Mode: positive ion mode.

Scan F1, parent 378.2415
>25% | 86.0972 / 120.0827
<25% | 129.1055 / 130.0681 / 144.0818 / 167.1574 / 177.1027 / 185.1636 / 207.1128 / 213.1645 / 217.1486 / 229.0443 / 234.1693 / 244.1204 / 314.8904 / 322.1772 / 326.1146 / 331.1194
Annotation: The ion is C20H32N3O4+. A better scan would help confirm this. It comes off at 2.7 min.

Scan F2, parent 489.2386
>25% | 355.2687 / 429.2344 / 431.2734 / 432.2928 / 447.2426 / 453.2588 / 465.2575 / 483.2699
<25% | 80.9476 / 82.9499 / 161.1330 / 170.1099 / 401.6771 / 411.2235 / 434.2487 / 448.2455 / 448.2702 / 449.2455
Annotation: Fragments with one fitting formula: 161.1330 C12H17+. No confident formula. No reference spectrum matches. It comes off at 5.0 min.

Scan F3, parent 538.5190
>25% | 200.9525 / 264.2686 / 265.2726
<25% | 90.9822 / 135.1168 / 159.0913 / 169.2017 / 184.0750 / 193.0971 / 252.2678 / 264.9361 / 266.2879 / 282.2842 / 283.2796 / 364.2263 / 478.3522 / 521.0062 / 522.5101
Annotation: A weak lead: Cer 34:1;O2, C34H67NO3, [M+H]+. A better scan would help confirm this. It comes off at 6.5 min.
Fragment ions: 135.1168 C10H15+; 252.2678 C17H34N+; 264.2686 C18H34N+

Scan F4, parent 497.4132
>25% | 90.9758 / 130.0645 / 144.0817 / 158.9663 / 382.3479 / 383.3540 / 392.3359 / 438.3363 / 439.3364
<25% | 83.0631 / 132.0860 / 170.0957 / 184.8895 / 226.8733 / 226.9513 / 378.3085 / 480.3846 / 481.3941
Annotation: Precursor loses NH3 to 480.3846. Fragments with one fitting formula: 170.0957 C12H12N+, 130.0645 C9H8N+. No confident formula. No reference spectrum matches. It comes off at 6.6 min.

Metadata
Acquired on: maXis
Study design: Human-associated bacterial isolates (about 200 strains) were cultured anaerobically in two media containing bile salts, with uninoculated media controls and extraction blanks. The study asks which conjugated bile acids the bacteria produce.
Sample: method: polar C18 reverse phase, positive ESI, maXis Q-ToF; extract: methanol; strain: Bifidobacterium sp. MSTE12; medium: fecal culture medium with bile salts; run type: medium control; time: 72 h anaerobic incubation
Project: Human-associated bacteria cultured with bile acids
